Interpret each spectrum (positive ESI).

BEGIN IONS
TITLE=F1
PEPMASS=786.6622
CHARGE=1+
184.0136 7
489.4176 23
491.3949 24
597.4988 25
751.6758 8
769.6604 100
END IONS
Ion formula C49H88NO6+; adduct and structure open. Likely class: Glycerolipids. A better scan would help confirm this. Confidence 0.94. RT = 25.1 min.
Fragment ions: m/z 769.6604 C49H87NO5+•; m/z 489.4176 C28H57O6+

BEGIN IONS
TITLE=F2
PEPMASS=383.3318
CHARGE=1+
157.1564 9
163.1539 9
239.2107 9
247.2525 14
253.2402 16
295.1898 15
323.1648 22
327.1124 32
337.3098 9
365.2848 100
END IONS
Best ion formula, uncertain: C27H43O+. A better scan would help confirm this. RT = 25.1 min

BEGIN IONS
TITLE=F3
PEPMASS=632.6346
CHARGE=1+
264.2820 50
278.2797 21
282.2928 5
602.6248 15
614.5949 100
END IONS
Best ion formula, uncertain: C42H82NO2+. A better scan would help confirm this. RT = 25.2 min

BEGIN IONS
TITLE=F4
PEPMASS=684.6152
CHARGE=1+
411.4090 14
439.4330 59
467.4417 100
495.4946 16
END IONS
Ion formula C41H82NO6+; adduct and structure open. A better scan would help confirm this. RT = 25.2 min

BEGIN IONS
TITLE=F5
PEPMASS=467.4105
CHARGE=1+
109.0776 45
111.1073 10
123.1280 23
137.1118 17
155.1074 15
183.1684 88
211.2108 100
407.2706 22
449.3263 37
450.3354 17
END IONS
Best ion formula, uncertain: C29H55O4+. May be an in-source fragment. RT = 25.2 min

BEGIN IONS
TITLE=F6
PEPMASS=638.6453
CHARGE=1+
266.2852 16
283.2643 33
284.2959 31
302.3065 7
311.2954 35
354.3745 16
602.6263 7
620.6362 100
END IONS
Probably Cer 41:0;O2, C41H83NO3, as [M+H]+. Confidence 0.80. RT = 25.2 min.
Fragment ions: m/z 620.6362 C41H82NO2+ (H2O lost); m/z 602.6263 C41H80NO+ (2 H2O lost); m/z 354.3745 C23H48NO+; m/z 311.2954 C20H39O2+; m/z 302.3065 C18H40NO2+; m/z 284.2959 C18H38NO+; m/z 283.2643 C18H35O2+; m/z 266.2852 C18H36N+

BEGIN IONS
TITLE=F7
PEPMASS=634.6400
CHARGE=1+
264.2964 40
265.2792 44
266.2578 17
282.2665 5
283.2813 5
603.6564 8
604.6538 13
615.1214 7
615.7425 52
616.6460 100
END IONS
Best ion formula, uncertain: C42H82NO2+. The selected precursor is its M+2 isotope peak. RT = 25.3 min

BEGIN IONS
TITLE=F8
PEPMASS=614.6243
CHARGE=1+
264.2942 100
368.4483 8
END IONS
Best ion formula, uncertain: C42H80NO+. A better scan would help confirm this. Much of the strong signal is not assigned to this ion. RT = 25.3 min

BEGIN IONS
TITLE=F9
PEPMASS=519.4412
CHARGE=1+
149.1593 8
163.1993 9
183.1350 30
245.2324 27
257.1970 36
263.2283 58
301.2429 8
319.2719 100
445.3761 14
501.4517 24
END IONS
Ion formula C33H59O4+; adduct and structure open. A better scan would help confirm this. RT = 25.4 min

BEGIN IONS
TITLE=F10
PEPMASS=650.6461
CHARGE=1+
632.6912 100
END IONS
Best ion formula, uncertain: C42H84NO3+. Much of the strong signal is not assigned to this ion. RT = 25.4 min

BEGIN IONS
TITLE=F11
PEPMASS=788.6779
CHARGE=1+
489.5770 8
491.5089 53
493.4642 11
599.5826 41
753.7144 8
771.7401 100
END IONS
Best ion formula, uncertain: C49H90NO6+. A better scan would help confirm this. RT = 25.6 min

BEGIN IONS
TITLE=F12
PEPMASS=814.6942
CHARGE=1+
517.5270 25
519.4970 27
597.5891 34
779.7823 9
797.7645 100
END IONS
Ion formula C51H92NO6+; adduct and structure open. A better scan would help confirm this. Much of the strong signal is not assigned to this ion. RT = 25.7 min

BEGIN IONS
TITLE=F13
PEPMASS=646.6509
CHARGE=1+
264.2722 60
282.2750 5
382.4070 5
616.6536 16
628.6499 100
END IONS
Best ion formula, uncertain: C43H84NO2+. RT = 25.7 min

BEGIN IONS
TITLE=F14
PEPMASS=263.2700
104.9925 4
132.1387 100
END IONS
Best ion formula, uncertain: C14H35N2O2+. Confidence 0.74. RT = 25.8 min.
Fragment ions: m/z 132.1387 C7H18NO+

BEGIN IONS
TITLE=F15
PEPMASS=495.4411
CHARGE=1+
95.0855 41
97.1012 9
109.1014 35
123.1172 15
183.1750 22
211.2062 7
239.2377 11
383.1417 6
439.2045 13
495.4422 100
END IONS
Best ion formula, uncertain: C31H59O4+. RT = 25.9 min.
Fragment ions: m/z 495.4422 C31H59O4+ precursor; m/z 239.2377 C16H31O+; m/z 211.2062 C14H27O+; m/z 183.1750 C12H23O+; m/z 123.1172 C9H15+; m/z 109.1014 C8H13+; m/z 97.1012 C7H13+; m/z 95.0855 C7H11+

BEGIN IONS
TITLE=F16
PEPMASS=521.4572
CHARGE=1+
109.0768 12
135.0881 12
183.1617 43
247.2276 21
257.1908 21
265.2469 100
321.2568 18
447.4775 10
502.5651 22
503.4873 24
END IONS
Ion formula C33H61O4+; adduct and structure open. A better scan would help confirm this. RT = 26.0 min

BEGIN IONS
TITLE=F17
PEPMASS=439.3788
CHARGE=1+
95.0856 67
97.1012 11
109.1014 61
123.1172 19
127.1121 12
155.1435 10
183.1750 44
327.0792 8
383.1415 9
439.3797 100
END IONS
Best ion formula, uncertain: C27H51O4+. Confidence 0.80. RT = 26.0 min.
Fragment ions: m/z 439.3797 C27H51O4+ precursor; m/z 183.1750 C12H23O+; m/z 155.1435 C10H19O+; m/z 127.1121 C8H15O+; m/z 123.1172 C9H15+; m/z 109.1014 C8H13+; m/z 97.1012 C7H13+; m/z 95.0856 C7H11+

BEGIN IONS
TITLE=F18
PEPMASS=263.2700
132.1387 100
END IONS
Best ion formula, uncertain: C14H35N2O2+. Confidence 0.74. RT = 26.3 min.
Fragment ions: m/z 132.1387 C7H18NO+

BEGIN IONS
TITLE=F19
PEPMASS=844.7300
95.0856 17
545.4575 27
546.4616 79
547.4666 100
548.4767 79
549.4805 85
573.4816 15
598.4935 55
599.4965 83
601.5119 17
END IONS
Best ion formula, uncertain: C53H96NO6+. The selected precursor is its M+2 isotope peak. RT = 26.3 min

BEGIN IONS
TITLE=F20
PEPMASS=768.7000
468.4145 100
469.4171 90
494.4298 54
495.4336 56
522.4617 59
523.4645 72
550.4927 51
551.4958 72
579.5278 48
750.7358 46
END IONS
Best ion formula, uncertain: C47H92NO6+. The selected precursor is its M+2 isotope peak. RT = 26.6 min

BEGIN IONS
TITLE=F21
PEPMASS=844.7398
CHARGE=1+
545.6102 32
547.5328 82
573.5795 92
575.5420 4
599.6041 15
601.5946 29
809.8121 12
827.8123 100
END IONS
Best ion formula, uncertain: C53H98NO6+. RT = 26.7 min

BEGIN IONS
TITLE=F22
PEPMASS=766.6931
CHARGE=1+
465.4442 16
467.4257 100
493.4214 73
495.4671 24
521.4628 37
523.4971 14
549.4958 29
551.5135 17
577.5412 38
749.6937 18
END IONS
Ion formula C47H92NO6+; adduct and structure open. RT = 26.7 min

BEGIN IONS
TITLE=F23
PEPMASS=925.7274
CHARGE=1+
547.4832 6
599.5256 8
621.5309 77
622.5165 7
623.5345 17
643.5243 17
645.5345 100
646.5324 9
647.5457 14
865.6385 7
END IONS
Ion formula C59H98NaO6+; adduct and structure open. A better scan would help confirm this. RT = 26.7 min

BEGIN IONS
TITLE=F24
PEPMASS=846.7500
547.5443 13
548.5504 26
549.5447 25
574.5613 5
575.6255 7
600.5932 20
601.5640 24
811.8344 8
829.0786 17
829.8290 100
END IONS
Best ion formula, uncertain: C53H98NO6+. The selected precursor is its M+2 isotope peak. RT = 26.8 min

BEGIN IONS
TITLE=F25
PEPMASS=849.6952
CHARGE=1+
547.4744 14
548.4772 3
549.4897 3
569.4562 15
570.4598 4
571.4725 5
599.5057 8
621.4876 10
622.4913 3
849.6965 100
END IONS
Best ion formula, uncertain: C53H94NaO6+. RT = 26.8 min.
Fragment ions: m/z 849.6965 C53H94NaO6+ precursor; m/z 621.4876 C39H66NaO4+; m/z 599.5057 C39H67O4+; m/z 549.4897 C35H65O4+; m/z 547.4744 C35H63O4+

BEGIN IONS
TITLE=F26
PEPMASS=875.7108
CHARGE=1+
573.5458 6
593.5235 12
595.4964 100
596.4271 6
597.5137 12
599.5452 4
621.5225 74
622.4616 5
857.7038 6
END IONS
Best ion formula, uncertain: C55H96NaO6+. RT = 26.8 min.
Fragment ions: m/z 857.7038 C55H94NaO5+ (H2O lost); m/z 621.5225 C40H70NaO3+; m/z 595.4964 C36H67O6+; m/z 573.5458 C35H73O5+

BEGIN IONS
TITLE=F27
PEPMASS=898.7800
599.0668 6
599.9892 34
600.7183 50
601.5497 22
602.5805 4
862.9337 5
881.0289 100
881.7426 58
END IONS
Best ion formula, uncertain: C57H102NO6+. The selected precursor is its M+2 isotope peak. RT = 26.8 min

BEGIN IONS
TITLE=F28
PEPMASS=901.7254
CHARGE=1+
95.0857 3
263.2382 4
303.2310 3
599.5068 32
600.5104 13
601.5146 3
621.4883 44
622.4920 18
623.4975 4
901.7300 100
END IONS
Best ion formula, uncertain: C57H98NaO6+. RT = 26.9 min.
Fragment ions: m/z 901.7300 C57H98NaO6+ precursor; m/z 599.5068 C39H67O4+; m/z 303.2310 C18H32NaO2+; m/z 263.2382 C18H31O+; m/z 95.0857 C7H11+

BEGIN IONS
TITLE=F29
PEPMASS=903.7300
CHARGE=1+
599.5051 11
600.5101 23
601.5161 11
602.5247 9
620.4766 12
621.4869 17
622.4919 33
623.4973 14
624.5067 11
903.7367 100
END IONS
Unassigned. RT = 26.9 min

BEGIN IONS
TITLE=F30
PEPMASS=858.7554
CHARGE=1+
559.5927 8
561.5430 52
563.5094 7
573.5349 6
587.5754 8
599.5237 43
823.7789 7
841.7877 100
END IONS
Best ion formula, uncertain: C54H100NO6+. Much of the strong signal is not assigned to this ion. RT = 27.0 min

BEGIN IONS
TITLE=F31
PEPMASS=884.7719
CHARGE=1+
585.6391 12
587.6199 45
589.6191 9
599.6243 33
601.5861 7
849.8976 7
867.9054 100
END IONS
Best ion formula, uncertain: C56H102NO6+. Much of the strong signal is not assigned to this ion. RT = 27.1 min

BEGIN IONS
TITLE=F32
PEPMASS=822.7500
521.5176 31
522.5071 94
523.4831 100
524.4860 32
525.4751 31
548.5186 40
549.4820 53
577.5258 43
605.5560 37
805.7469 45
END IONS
Best ion formula, uncertain: C51H98NO6+. The selected precursor is its M+2 isotope peak. RT = 27.2 min

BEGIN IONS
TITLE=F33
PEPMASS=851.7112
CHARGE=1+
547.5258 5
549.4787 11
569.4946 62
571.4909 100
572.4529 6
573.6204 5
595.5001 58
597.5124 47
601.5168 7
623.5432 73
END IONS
Ion formula C53H96NaO6+; adduct and structure open. A better scan would help confirm this. Confidence 0.91. RT = 27.2 min.
Fragment ions: m/z 623.5432 C42H71O3+; m/z 601.5168 C37H70NaO4+; m/z 597.5124 C36H69O6+; m/z 547.5258 C40H67+

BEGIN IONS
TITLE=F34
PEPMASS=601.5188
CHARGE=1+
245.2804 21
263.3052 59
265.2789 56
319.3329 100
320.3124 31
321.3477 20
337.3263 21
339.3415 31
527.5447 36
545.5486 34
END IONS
Best ion formula, uncertain: C39H69O4+. A better scan would help confirm this. RT = 27.3 min

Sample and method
MS platform: LTQ Velos ETD
Study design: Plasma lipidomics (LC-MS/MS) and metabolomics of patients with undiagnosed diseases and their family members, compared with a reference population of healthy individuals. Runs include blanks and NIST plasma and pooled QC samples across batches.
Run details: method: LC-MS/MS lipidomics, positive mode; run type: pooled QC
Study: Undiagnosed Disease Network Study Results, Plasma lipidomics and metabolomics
